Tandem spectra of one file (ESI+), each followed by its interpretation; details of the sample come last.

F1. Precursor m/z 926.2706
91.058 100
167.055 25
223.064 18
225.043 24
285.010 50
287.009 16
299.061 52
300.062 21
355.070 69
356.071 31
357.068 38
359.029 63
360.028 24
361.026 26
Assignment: Reads as siloxane background ion. Eluted at 12.6 min.

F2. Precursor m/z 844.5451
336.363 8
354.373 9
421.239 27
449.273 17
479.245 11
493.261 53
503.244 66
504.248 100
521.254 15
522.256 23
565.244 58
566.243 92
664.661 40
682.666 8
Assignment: Ion formula probably C53H71N4O5+. What was isolated is the M+1 isotope of that ion. Eluted at 12.7 min.

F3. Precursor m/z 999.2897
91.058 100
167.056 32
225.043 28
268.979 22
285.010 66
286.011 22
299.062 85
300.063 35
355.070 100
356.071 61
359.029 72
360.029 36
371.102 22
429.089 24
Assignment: Reads as siloxane background ion. Eluted at 12.9 min.

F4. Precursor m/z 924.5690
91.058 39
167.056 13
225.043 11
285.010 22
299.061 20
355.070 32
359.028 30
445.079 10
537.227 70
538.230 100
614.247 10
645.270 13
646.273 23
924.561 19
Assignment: Reads as siloxane background ion. This scan alone may not settle the call. Eluted at 13.0 min.

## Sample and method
Source given for the study: environmental samples
Mass spectrometer: Q Exactive
Preparation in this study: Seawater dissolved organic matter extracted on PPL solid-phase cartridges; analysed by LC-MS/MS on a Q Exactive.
This injection: setting: coastal survey (SMART); material: seawater dissolved organic matter (PPL extract); extract: PPL solid phase extraction
Title: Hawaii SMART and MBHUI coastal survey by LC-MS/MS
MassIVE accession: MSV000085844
